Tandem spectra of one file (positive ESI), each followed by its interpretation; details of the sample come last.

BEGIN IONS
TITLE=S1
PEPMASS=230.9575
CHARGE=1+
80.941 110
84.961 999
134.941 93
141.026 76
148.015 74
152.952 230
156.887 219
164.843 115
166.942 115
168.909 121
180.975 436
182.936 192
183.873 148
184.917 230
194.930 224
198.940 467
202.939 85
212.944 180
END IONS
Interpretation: Mass differences fit C2H6O to 184.917, CH2O2 + H2O to 166.942. Retention time: 57 s.

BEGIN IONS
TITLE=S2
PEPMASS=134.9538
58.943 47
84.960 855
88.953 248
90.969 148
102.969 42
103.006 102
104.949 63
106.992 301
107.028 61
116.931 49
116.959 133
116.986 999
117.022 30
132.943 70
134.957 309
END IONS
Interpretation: Likely inorganic or metal-containing ion. Retention time: 61 s.

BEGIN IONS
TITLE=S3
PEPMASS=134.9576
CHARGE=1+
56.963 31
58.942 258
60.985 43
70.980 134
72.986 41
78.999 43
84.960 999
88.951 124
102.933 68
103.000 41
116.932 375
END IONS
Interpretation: Likely inorganic or metal-containing ion. Retention time: 63 s.

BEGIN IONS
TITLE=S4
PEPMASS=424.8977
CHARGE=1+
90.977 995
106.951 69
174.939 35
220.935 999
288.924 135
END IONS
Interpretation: Formula candidates: C7H7O15P2S+, score 0.37. Retention time: 67 s.

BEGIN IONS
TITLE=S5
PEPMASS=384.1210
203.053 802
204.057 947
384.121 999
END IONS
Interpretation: Mass differences fit C6H12O6 to 204.057. Formula candidates: C19H18N3O6+, score 0.20. Retention time: 75 s.

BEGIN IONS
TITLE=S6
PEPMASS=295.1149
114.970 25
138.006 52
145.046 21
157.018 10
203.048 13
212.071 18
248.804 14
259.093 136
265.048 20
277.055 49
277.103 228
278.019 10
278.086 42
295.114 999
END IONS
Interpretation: Likely formula C10H18N2O8 ([M+H]+, ion C10H19N2O8+). A better scan would help confirm this. Retention time: 77 s.
Candidates for C10H18N2O8 [M+H]+, with the chance of each: 25% Fructose-asparagine, NC(=O)CC(NCC(=O)C(O)C(O)C(O)CO)C(=O)O; 3% NC(=O)CC(NCC1(O)OCC(O)C(O)C1O)C(=O)O; 3% NC(=O)CC(NC(C=O)C(O)C(O)C(O)CO)C(=O)O (in silico); 69% something else
Fragment ions: 259.093: C10H15N2O6+ loss of 2 H2O; 277.103: C10H17N2O7+ loss of H2O; 278.086: C10H16NO8+ loss of NH3; 295.114: C10H19N2O8+ (precursor)

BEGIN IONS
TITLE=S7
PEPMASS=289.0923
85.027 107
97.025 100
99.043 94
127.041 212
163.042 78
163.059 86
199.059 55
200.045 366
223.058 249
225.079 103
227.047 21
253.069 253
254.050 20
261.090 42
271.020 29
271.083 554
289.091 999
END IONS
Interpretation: Mass differences fit H2O to 271.083, C6H10O5 to 127.041. Retention time: 77 s.

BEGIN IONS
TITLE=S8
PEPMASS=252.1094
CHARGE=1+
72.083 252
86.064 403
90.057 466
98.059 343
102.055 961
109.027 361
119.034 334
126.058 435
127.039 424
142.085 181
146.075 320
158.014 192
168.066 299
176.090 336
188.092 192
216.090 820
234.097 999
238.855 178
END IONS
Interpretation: Tentative composition C9H18NO7+. Retention time: 79 s.
Candidates for C9H17NO7 [M+H]+, with the chance of each: 20% CC(OC(C(N)C=O)C(O)C(O)CO)C(=O)O; 13% N-(1-deoxy-fructopyranos-1-yl)-alanine betaine, CC(NCC1(O)OCC(O)C(O)C1O)C(=O)O; 6% N-(1-Deoxy-1-fructosyl)alanine, CC(NCC1(O)OC(CO)C(O)C1O)C(=O)O; 61% something else
Fragment ions: 90.057: C3H8NO2+ loss of C6H10O5; 98.059: C5H8NO+ loss of C4H10O6; 102.055: C4H8NO2+ loss of C5H10O5; 119.034: C4H7O4+ loss of C5H11NO3; 127.039: C6H7O3+ loss of C3H11NO4; 142.085: C7H12NO2+ loss of C2H6O5; 168.066: C8H10NO3+ loss of CH8O4; 188.092: C8H14NO4+ loss of CH2O2 + H2O; 216.090: C9H14NO5+ loss of 2 H2O; 234.097: C9H16NO6+ loss of H2O

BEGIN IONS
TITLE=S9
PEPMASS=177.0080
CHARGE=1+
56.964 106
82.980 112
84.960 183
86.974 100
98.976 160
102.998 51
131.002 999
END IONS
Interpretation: Likely calcium adduct ion: CaC4H9O5+. Retention time: 81 s.

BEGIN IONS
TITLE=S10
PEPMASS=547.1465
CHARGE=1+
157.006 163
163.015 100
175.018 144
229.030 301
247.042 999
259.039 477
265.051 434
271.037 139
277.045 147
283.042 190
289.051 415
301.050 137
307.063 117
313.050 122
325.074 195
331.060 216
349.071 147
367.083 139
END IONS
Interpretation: Mass differences fit C6H12O6 to 367.083. Formula candidates: C30H29O6P2+, score 0.16. Retention time: 86 s.

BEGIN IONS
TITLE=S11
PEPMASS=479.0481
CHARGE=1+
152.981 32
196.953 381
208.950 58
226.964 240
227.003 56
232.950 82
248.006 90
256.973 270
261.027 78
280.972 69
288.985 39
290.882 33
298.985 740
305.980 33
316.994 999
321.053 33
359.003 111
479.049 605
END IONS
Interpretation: Likely inorganic or metal-containing ion. Retention time: 90 s.

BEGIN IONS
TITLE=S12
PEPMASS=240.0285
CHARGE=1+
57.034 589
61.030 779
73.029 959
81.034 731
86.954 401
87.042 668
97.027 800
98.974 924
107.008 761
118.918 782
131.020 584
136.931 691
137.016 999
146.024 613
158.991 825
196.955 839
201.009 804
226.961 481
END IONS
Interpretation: Not annotated. Retention time: 90 s.

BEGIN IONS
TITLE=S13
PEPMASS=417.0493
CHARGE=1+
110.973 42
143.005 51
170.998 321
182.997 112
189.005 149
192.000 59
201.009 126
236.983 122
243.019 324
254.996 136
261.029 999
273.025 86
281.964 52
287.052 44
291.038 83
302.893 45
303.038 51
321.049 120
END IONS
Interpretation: Mass differences fit C6H10O5 to 254.996, C6H12O6 to 236.983. Retention time: 92 s.

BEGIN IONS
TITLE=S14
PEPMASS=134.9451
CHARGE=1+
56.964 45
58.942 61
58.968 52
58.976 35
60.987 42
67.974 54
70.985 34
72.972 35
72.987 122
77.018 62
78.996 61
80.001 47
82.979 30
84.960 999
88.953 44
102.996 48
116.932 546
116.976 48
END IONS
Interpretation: Likely inorganic or metal-containing ion. Retention time: 98 s.

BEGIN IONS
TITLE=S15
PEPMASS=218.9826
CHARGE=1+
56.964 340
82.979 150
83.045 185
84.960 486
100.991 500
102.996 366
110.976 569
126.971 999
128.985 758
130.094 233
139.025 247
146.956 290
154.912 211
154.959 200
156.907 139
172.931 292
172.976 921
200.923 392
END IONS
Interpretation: Tentative composition C3H9O7P2+. Retention time: 99 s.
Fragment ions: 126.971: CH5O3P2+ loss of C2H4O4; 128.985: CH7O3P2+ loss of C2H2O4; 172.976: C2H7O5P2+ loss of CH2O2

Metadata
MS platform: 6545 Q-TOF LC/MS
Run type: blank
Data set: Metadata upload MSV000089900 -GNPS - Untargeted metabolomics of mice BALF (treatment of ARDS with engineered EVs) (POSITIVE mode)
